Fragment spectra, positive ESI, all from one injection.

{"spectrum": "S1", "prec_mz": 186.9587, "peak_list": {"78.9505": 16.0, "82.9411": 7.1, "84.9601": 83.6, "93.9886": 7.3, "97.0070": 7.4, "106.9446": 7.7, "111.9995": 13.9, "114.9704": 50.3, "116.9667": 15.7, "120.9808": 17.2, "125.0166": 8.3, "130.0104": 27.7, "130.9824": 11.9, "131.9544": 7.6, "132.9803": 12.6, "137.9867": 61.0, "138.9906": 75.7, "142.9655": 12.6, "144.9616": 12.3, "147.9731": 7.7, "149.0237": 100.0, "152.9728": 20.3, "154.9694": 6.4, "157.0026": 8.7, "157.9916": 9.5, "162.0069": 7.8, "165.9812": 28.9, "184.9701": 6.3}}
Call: Reads as inorganic or metal-containing ion. (p = 0.80). Retention 4.3 min.

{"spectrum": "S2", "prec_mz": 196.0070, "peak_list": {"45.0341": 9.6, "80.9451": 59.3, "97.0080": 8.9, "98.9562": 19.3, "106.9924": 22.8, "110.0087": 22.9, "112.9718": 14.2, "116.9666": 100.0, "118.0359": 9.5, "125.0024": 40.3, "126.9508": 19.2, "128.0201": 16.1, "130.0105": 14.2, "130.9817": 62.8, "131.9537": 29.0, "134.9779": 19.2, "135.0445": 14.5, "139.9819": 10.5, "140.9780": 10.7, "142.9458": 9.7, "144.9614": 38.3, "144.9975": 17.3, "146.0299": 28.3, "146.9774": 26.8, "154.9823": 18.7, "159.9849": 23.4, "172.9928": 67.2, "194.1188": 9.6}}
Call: Reads as inorganic or metal-containing ion. (p = 0.80). Retention 3.0 min.

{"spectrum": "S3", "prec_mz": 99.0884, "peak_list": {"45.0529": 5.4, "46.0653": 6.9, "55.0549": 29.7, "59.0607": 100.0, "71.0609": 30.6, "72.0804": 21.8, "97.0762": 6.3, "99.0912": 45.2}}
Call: Likely formula C5H10N2 ([M+H]+, ion C5H11N2+). (p = 0.88). Retention 14.2 min.

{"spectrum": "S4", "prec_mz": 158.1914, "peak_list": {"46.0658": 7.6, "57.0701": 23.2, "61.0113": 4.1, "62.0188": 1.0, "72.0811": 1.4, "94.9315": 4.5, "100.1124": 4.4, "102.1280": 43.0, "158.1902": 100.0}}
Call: By mass alone: 102.1280 C6H16N+, 100.1124 C6H14N+, 57.0701 C4H9+, 46.0658 C2H8N+. Retention 13.7 min.

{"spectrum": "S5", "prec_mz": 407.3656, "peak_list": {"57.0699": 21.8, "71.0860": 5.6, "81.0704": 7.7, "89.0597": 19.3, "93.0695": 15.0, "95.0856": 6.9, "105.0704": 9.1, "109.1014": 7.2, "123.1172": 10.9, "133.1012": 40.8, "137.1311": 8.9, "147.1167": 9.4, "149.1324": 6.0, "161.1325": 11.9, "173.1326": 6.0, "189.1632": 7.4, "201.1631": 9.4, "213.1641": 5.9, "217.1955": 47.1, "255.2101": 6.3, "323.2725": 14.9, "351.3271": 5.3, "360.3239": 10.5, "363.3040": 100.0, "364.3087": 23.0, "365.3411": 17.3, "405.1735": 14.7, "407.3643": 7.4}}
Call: By mass alone: 161.1325 C12H17+, 133.1012 C10H13+, 93.0695 C7H9+, 89.0597 C4H9O2+, 57.0699 C4H9+. Possible markers: 89.0597 (polyethylene glycol unit). Ranked ion formulas (unconfirmed): C30H47+ 0.45. Retention 11.6 min.

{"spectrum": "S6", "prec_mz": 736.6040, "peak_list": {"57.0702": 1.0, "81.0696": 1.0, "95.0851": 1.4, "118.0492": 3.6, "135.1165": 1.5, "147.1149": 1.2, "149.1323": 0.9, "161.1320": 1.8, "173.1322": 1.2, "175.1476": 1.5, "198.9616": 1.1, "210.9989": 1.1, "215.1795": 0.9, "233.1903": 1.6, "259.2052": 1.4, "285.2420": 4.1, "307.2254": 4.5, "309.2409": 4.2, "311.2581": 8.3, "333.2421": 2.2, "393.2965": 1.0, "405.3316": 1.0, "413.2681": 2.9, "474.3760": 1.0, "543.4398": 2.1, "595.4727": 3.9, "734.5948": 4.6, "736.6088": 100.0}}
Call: Assigned ions: 311.2581 C19H35O3+, 309.2409 C19H33O3+, 307.2254 C19H31O3+. Tentative composition C44H82NO7+. (p = 0.52). Retention 10.9 min.

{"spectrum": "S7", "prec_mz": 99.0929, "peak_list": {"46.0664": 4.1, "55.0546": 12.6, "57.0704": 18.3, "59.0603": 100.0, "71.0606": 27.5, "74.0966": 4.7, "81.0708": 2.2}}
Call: By mass alone: 71.0606 C3H7N2+, 59.0603 C2H7N2+, 57.0704 C4H9+, 55.0546 C4H7+. Retention 13.2 min.

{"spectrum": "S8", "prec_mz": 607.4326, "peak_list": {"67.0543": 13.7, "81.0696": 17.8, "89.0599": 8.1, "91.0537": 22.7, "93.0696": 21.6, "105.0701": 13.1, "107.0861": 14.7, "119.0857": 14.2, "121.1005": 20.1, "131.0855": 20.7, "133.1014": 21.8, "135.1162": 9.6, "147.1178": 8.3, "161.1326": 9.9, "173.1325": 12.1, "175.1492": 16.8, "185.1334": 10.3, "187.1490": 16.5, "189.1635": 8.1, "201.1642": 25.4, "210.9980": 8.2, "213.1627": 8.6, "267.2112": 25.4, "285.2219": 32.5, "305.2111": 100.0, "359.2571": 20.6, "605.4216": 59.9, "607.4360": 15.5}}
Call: Main product ions: 305.2111 C19H29O3+, 285.2219 C20H29O+, 201.1642 C15H21+. Tentative composition C39H59O5+. Retention 10.6 min.

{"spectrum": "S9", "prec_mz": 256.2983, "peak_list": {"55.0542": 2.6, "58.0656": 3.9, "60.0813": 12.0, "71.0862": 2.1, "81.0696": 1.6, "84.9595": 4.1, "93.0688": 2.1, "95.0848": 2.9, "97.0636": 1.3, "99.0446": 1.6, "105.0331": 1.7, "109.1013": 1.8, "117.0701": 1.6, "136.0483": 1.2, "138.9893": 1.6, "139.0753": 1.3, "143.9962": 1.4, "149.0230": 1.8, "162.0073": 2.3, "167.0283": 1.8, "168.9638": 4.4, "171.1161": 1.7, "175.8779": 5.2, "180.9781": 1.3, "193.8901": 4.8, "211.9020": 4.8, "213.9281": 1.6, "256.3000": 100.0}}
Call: Main product ions: 60.0813 C3H10N+, 58.0656 C3H8N+. Tentative composition C17H38N+. Retention 8.0 min.

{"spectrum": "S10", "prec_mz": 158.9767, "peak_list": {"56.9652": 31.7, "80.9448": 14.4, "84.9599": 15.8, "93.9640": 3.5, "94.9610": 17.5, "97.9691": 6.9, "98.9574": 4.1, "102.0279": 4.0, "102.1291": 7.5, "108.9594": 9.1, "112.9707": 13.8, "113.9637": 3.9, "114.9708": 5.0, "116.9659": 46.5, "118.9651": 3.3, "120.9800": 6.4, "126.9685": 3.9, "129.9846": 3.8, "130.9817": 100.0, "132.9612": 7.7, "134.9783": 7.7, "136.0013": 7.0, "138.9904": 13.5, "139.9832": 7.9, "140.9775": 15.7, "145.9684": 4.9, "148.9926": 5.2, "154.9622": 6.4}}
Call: Reads as inorganic or metal-containing ion. (p = 0.80). Retention 2.9 min.

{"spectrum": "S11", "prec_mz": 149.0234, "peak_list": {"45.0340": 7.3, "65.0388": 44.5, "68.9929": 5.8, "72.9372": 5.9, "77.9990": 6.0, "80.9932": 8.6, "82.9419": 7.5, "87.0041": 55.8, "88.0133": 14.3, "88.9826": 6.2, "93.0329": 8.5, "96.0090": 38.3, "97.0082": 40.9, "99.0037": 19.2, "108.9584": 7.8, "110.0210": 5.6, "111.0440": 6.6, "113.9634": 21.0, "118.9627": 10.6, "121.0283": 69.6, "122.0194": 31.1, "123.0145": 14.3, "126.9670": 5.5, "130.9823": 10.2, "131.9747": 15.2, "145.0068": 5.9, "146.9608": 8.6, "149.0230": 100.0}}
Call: Peaks explained: 121.0283 C7H5O2+, 65.0388 C5H5+. Ion formula C8H5O3+; adduct and structure open. Retention 3.8 min.

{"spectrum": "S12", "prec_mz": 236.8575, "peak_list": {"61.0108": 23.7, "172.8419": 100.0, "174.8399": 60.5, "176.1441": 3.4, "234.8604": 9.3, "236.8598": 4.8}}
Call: Reads as inorganic or metal-containing ion. (p = 0.80). Retention 11.1 min.

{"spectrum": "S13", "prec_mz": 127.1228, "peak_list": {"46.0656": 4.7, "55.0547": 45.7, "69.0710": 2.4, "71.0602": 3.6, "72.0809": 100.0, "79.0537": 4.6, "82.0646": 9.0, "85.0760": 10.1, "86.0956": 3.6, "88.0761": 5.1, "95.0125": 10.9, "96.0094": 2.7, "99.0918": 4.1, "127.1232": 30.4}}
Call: Precursor loses C3H6 to 85.0760. Fragment formulas: 85.0760 C4H9N2+, 72.0809 C4H10N+, 55.0547 C4H7+. Likely formula C7H14N2 ([M+H]+, ion C7H15N2+). (p = 0.86). Retention 8.0 min.

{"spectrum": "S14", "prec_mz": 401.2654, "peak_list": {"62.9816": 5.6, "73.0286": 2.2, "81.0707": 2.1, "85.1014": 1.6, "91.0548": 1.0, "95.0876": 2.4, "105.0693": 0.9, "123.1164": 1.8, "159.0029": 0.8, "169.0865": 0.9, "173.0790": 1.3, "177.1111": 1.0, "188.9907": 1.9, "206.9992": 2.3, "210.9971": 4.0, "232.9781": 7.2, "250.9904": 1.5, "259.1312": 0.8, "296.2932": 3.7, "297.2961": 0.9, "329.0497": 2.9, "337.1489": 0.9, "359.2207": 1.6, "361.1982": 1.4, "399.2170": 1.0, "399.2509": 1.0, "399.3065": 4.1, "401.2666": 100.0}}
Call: Precursor loses C3H6 to 359.2207. By mass alone: 123.1164 C9H15+, 91.0548 C7H7+, 85.1014 C6H13+, 81.0707 C6H9+, 73.0286 C3H5O2+. Retention 8.7 min.

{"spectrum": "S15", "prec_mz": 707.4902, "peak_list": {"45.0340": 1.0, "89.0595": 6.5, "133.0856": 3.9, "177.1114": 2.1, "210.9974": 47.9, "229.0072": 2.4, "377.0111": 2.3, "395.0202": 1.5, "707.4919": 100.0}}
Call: By mass alone: 89.0595 C4H9O2+. Ranked ion formulas (unconfirmed): C36H72N2O9P+ 0.09. Retention 9.3 min.

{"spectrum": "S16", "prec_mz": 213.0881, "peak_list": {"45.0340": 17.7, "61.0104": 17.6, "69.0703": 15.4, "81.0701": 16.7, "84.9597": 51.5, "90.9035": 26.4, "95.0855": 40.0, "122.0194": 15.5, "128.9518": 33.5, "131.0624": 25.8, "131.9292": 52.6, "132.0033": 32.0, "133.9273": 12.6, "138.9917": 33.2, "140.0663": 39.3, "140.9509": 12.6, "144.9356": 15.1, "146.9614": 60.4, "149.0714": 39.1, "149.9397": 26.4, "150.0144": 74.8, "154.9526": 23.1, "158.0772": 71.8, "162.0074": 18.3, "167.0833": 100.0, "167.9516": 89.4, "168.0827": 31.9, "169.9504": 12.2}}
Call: Precursor loses CH2O2 to 167.0833. By mass alone: 95.0855 C7H11+, 81.0701 C6H9+, 69.0703 C5H9+, 45.0340 C2H5O+. Retention 6.9 min.

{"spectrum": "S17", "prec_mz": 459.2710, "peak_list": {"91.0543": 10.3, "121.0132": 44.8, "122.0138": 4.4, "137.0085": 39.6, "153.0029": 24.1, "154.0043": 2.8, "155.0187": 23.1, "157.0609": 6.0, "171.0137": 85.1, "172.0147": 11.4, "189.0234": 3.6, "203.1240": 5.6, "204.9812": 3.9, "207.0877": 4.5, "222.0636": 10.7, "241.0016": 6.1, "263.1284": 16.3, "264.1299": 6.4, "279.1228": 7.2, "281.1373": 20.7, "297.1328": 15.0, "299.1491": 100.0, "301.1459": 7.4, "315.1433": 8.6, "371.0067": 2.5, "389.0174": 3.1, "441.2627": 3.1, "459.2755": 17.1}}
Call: By mass alone: 157.0609 C6H9N2O3+, 91.0543 C7H7+. Retention 7.5 min.

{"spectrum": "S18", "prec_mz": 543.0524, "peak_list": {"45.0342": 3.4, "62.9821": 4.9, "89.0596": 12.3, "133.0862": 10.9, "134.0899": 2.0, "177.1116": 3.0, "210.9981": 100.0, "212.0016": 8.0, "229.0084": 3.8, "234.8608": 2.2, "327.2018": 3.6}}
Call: By mass alone: 133.0862 C6H13O3+, 89.0596 C4H9O2+. Retention 12.9 min.

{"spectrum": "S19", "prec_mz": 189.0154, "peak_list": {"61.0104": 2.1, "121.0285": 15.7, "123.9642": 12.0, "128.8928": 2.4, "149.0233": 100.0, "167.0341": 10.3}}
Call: Likely formula C8H6O4 ([M+Na]+, ion C8H6NaO4+). A better scan would help confirm this. (p = 0.74). Retention 14.1 min.
Possible structures for C8H6O4 [M+Na]+ (probability): 0.28 Terephthalic acid, O=C(O)c1ccc(C(=O)O)cc1; 0.72 other

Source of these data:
Organism: Taonia atomaria
Mass spectrometer: LCMS-qTOF
Preparation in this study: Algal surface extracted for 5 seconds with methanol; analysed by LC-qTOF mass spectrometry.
Extract: methanol, 5 s surface rinse
Material: algal surface extract
Project: Taonia atomaria COHESION project surface extract
Repository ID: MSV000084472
